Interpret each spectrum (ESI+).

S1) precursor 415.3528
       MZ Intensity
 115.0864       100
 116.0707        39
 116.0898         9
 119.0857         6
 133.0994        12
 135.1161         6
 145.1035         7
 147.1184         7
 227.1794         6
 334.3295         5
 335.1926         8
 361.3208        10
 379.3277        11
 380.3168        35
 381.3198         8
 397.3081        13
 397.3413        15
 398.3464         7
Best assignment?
Ion C23H47N2O4+, likely [M+H]+ of C23H46N2O4; structure open. A better scan would help confirm this. Estimated probability 0.73. Observed at 5.4 min.
Peaks: 115.0864 C5H11N2O+ | 116.0707 C5H10NO2+ | 119.0857 C9H11+ | 135.1161 C10H15+ | 227.1794 C17H23+ | 361.3208 C23H41N2O+ (3 H2O lost) | 397.3413 C23H45N2O3+ (H2O lost)

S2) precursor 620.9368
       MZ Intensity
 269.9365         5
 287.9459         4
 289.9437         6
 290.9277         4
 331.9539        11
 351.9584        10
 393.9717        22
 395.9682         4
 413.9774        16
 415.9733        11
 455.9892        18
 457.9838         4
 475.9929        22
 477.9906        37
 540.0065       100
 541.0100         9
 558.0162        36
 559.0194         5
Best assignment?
Reads as inorganic or metal-containing ion. Estimated probability 0.80. Observed at 2.9 min.

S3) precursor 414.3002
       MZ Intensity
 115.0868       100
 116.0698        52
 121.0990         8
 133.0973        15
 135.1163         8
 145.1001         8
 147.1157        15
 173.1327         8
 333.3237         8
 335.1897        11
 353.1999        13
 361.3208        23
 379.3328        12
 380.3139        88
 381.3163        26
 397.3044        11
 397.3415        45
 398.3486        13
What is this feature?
Ion formula probably C26H40NO3+. May be an in-source fragment. Some main peaks are unassigned, so the spectrum may be mixed. Observed at 5.4 min.

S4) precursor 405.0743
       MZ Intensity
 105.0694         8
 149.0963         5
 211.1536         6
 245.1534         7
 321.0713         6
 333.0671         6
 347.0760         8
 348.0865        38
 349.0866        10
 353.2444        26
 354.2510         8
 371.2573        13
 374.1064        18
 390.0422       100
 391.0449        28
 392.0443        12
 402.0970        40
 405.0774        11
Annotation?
Low-mass fragments fit 149.0963 C10H13O+, 105.0694 C8H9+. Observed at 5.1 min.

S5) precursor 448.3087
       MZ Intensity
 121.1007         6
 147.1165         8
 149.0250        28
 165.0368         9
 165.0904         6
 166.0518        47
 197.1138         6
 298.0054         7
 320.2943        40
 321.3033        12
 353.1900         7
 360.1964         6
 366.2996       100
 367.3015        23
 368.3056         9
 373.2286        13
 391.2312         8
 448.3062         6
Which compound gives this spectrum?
Ion formula probably C23H46NO5S+. Estimated probability 0.54. Observed at 6.1 min.
Peaks: 121.1007 C9H13+ | 147.1165 C11H15+ | 165.0368 C9H9OS+ | 165.0904 C10H13O2+ | 166.0518 C5H12NO3S+ | 320.2943 C21H38NO+ | 366.2996 C22H40NO3+ (CH6O2S lost) | 448.3062 C23H46NO5S+ (precursor)

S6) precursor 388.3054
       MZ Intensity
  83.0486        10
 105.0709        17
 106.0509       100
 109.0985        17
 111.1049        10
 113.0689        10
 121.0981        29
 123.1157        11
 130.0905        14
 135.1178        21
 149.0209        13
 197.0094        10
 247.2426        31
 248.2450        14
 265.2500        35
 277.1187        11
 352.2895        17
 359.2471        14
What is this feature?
The ion is C21H42NO5+. Observed at 6.2 min.

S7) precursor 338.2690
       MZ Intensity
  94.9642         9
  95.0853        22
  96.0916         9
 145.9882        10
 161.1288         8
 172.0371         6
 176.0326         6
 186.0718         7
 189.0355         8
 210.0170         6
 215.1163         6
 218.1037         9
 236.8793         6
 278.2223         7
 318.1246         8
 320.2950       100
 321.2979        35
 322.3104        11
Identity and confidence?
Ion formula probably C20H36NO3+. Some main peaks are unassigned, so the spectrum may be mixed. Observed at 6.1 min.

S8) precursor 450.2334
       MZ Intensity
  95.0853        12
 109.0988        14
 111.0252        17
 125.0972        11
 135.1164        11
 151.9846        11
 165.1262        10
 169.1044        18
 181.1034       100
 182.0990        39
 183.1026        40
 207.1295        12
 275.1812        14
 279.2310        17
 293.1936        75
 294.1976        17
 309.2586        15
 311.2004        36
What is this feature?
Low-mass fragments fit 135.1164 C10H15+, 95.0853 C7H11+. Observed at 5.1 min.

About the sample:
Source: Mus musculus
Mass spectrometer: impact
Extract: methanol-water (1:1)
Material: caecum tissue
Health: healthy
Method: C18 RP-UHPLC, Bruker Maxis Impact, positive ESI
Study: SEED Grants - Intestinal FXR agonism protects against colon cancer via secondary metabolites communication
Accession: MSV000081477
